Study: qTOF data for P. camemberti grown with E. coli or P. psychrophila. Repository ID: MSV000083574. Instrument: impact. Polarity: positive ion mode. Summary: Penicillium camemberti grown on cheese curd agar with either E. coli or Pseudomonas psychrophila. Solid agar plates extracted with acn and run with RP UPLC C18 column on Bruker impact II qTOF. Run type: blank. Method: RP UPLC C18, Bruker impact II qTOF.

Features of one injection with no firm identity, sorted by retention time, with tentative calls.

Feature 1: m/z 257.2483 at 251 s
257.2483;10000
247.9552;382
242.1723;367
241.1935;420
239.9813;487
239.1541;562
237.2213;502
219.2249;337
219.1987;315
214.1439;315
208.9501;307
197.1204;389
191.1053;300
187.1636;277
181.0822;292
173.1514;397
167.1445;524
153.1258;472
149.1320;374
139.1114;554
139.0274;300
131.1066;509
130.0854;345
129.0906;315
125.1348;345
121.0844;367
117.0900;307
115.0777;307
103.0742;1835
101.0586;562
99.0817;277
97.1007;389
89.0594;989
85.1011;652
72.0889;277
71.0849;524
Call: Ion formula probably C16H33O2+.

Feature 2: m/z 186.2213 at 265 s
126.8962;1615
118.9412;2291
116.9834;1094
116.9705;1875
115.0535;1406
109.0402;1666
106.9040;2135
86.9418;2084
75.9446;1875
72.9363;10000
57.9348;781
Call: Ion formula probably C12H28N+. Some main peaks are unassigned, so the spectrum may be mixed.

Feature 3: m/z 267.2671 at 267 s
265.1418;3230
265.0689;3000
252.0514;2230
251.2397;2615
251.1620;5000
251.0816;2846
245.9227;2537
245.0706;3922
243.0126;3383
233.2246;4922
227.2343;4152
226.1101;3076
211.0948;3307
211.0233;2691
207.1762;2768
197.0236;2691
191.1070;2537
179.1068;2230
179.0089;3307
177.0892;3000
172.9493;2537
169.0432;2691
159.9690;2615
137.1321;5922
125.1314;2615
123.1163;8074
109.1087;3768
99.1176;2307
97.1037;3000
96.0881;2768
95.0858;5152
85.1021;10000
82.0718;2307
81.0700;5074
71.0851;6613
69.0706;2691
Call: Ion formula probably C18H35O+. This scan alone may not settle the call.

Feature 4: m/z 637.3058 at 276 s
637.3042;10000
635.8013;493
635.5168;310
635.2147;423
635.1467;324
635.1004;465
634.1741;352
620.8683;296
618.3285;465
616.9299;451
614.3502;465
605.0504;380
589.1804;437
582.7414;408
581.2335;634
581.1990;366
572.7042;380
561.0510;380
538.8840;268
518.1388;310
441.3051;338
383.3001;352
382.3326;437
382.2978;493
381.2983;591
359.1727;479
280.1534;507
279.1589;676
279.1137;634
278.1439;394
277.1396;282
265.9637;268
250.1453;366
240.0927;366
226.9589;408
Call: Ion formula probably C33H51O8P2+. This scan alone may not settle the call.

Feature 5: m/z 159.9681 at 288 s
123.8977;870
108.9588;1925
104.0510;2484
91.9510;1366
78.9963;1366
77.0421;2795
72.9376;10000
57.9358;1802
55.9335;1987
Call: Likely inorganic or metal-containing ion. (p = 0.65)

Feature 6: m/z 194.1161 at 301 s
174.9965;1420
156.9737;1484
119.9586;2064
119.0481;1936
117.0709;2194 <C9H9+ loss of C2H7NO2>
110.9211;2323
108.0594;1161
107.0496;10000 <C7H7O+ loss of C4H9NO>
105.0700;1355 <C8H9+ loss of C3H7NO2>
105.0441;1936
101.9516;2258
98.0585;3872
97.0770;1613
94.8998;1871
93.0346;1161 <C6H5O+>
92.9007;1355
92.0498;4324 <C6H6N+>
90.0452;1677
85.9457;1290
82.0287;2129 <C4H4NO+>
79.0538;5938 <C6H7+>
77.0389;4517 <C6H5+>
71.9536;2323
65.0384;4646 <C5H5+>
59.0066;710
56.9650;1548
Call: Ion formula probably C11H16NO2+. (p = 0.76)

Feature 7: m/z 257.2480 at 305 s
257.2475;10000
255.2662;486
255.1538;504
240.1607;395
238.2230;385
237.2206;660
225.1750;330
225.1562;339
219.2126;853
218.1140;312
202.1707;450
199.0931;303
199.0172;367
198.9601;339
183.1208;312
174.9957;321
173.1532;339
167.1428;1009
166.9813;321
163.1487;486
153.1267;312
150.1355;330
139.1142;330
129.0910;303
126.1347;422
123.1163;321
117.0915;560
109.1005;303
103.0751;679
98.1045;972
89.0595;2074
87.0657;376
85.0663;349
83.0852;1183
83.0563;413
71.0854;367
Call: Ion formula probably C16H33O2+.

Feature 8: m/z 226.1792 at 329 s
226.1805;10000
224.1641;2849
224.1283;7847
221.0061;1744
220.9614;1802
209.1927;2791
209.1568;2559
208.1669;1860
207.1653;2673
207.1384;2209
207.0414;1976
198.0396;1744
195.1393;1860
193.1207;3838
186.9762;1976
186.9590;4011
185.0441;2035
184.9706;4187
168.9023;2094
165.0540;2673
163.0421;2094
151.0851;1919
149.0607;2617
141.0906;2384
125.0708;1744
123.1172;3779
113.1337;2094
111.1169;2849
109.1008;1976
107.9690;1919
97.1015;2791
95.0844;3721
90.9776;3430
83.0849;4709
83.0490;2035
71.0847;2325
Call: Ion formula probably C13H24NO2+.
